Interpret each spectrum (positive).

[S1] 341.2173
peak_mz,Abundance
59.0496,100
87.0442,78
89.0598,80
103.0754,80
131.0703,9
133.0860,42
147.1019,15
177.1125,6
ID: Tentatively COCCOCCOCCOCCOCCOCCOCCO (C15H32O8, [M+H]+). Class: Organooxygen compounds. It comes off at 153 s.
Structure candidates for C15H32O8 [M+H]+, most likely first: COCCOCCOCCOCCOCCOCCOCCO, p=0.64; something else, p=0.36
Peak formulas, by exact mass: 59.0496 = C3H7O+; 87.0442 = C4H7O2+; 89.0598 = C4H9O2+; 103.0754 = C5H11O2+; 131.0703 = C6H11O3+; 133.0860 = C6H13O3+; 147.1019 = C7H15O3+; 177.1125 = C8H17O4+

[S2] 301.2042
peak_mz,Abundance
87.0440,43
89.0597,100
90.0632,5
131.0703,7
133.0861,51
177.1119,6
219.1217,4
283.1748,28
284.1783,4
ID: Fragments with one fitting formula: 89.0597 C4H9O2+, 87.0440 C4H7O2+. Possible markers: 89.0597 (polyethylene glycol unit). It comes off at 117 s.

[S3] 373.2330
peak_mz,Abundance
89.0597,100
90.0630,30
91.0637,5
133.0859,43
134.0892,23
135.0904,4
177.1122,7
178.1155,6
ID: Fragments with one fitting formula: 133.0859 C6H13O3+, 89.0597 C4H9O2+. Possible markers: 133.0859 (polyethylene glycol unit), 89.0597 (polyethylene glycol unit). It comes off at 144 s.

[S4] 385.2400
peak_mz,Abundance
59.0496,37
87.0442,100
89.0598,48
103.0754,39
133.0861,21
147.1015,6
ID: Fragments with one fitting formula: 147.1015 C7H15O3+, 133.0861 C6H13O3+, 103.0754 C5H11O2+, 89.0598 C4H9O2+, 87.0442 C4H7O2+, 59.0496 C3H7O+. Possible markers: 133.0861 (polyethylene glycol unit), 89.0598 (polyethylene glycol unit). It comes off at 162 s.

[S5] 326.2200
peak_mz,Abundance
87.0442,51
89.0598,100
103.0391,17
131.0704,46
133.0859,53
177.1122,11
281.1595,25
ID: Tentative composition C14H32NO7+. It comes off at 154 s.
Peak formulas, by exact mass: 87.0442 = C4H7O2+; 89.0598 = C4H9O2+; 103.0391 = C4H7O3+; 131.0704 = C6H11O3+; 133.0859 = C6H13O3+; 177.1122 = C8H17O4+; 281.1595 = C12H25O7+ (C2H7N lost)

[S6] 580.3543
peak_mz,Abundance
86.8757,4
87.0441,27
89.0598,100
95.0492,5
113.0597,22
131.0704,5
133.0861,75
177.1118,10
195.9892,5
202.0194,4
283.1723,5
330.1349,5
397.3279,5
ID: Tentative composition C24H54NO14+. Class: Organooxygen compounds. It comes off at 156 s.
Structure candidates for C24H50O14 [M+NH4]+, most likely first: OCCOCCOCCOCCOCCOCCOCCOCCOCCOCCOCCOCCOO, p=0.20; OCCOCCOCCOCCOCCOCCOOCCOCCOCCOCCOCCOCCO, p=0.04; something else, p=0.76
Peak formulas, by exact mass: 87.0441 = C4H7O2+; 89.0598 = C4H9O2+; 95.0492 = C6H7O+; 113.0597 = C6H9O2+; 131.0704 = C6H11O3+; 133.0861 = C6H13O3+; 177.1118 = C8H17O4+; 202.0194 = C3H8NO9+

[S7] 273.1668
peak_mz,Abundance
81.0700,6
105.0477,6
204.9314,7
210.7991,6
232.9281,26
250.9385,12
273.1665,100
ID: Ion formula C12H26NaO5+; adduct and structure open. Another ion of the same compound would help confirm this. It comes off at 157 s.

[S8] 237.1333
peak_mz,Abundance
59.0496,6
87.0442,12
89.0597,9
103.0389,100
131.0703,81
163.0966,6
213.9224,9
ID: [M+H]+ of C10H20O6, probably ethyl 2-[2-[2-(2-hydroxyethoxy)ethoxy]ethoxy]acetate, CCOC(=O)COCCOCCOCCO. Class: Carboxylic acids and derivatives. It comes off at 133 s.
Structure candidates for C10H20O6 [M+H]+, most likely first: ethyl 2-[2-[2-(2-hydroxyethoxy)ethoxy]ethoxy]acetate, CCOC(=O)COCCOCCOCCO, p=0.74; something else, p=0.26
Peak formulas, by exact mass: 59.0496 = C3H7O+; 87.0442 = C4H7O2+; 89.0597 = C4H9O2+; 103.0389 = C4H7O3+; 131.0703 = C6H11O3+; 163.0966 = C7H15O4+ (C3H6O2 lost)

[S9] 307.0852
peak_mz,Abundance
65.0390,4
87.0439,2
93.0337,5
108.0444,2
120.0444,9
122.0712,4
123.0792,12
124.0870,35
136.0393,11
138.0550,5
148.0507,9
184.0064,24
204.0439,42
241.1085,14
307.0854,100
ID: [M+H]+ of C13H14N4O3S, probably Cc1cc(C)nc(NS(=O)(=O)c2ccc(NC=O)cc2)n1. Class: Benzene and substituted derivatives. It comes off at 146 s.
Structure candidates for C13H14N4O3S [M+H]+, most likely first: Cc1cc(C)nc(NS(=O)(=O)c2ccc(NC=O)cc2)n1, p=0.73; something else, p=0.27
Peak formulas, by exact mass: 65.0390 = C5H5+; 87.0439 = C4H7O2+; 93.0337 = C6H5O+; 108.0444 = C6H6NO+; 120.0444 = C7H6NO+ (*c1ccc(NC=O)cc1); 122.0712 = C6H8N3+ (*Nc1nc(C)cc(C)n1); 123.0792 = C6H9N3+•; 124.0870 = C6H10N3+ (*Nc1nc(C)cc(C)n1); 136.0393 = C7H6NO2+; 138.0550 = C7H8NO2+; 148.0507 = C7H6N3O+; 184.0064 = C7H6NO3S+ (*S(=O)(=O)c1ccc(NC=O)cc1); 204.0439 = C6H10N3O3S+; 241.1085 = C13H13N4O+ (H2O2S lost); 307.0854 = C13H15N4O3S+ precursor

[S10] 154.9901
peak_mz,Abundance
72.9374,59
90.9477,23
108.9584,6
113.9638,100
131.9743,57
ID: Likely inorganic or metal-containing ion. It comes off at 150 s.

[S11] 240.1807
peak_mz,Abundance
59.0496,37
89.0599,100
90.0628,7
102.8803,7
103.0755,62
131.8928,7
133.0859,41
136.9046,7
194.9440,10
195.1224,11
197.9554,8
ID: Tentative composition C10H26NO5+. The call may need more than this one scan. It comes off at 135 s.
Structure candidates for C10H22O5 [M+NH4]+, most likely first: 3,6,9,12-Tetraoxatetradecan-1-ol, CCOCCOCCOCCOCCO, p=0.36; something else, p=0.64
Peak formulas, by exact mass: 59.0496 = C3H7O+; 89.0599 = C4H9O2+; 103.0755 = C5H11O2+; 195.1224 = C8H19O5+ (C2H7N lost)

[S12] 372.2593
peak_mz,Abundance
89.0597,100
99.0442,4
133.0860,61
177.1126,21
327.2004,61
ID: Ion C16H38NO8+, likely [M+NH4]+ of C16H34O8; structure open. Class: Organooxygen compounds. It comes off at 115 s.
Structure candidates for C16H34O8 [M+NH4]+, most likely first: CCOCCOCCOCCOCCOCCOCCOCCO, p=0.30; CCC(O)COCCOCCOCCOCCOCCOCCO, p=0.05; something else, p=0.65
Peak formulas, by exact mass: 89.0597 = C4H9O2+; 99.0442 = C5H7O2+; 133.0860 = C6H13O3+; 177.1126 = C8H17O4+; 327.2004 = C14H31O8+ (C2H7N lost)

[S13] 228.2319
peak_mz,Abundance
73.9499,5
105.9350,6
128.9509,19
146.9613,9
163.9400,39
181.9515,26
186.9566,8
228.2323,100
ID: Likely inorganic or metal-containing ion. It comes off at 138 s.

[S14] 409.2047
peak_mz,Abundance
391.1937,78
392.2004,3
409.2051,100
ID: Losses from the precursor: H2O to 391.1937. Candidate ion formulas, none certain: C16H34NaO10+, score 0.39; C25H30ClN2O+, score 0.16. It comes off at 134 s.

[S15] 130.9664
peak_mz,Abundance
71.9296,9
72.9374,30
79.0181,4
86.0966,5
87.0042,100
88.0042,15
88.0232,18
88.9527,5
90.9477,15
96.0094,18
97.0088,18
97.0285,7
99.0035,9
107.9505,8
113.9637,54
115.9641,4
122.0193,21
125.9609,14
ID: Likely iron adduct ion: FeC2H5NO2+. It comes off at 148 s.

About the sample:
Sample origin: Homo sapiens
Mass spectrometer: Q Exactive
Preparation in this study: DDA LC-MS/MS on Q Exactive; plasma (NIST SRM 1950) alone or spiked with PEG or swab extract.
Sample metadata: method: DDA, Q Exactive; material: plasma (NIST SRM 1950); treatment: spiked with polyethylene glycol
Project: KendrickMassFilter EvaluationDataset PUBLIC
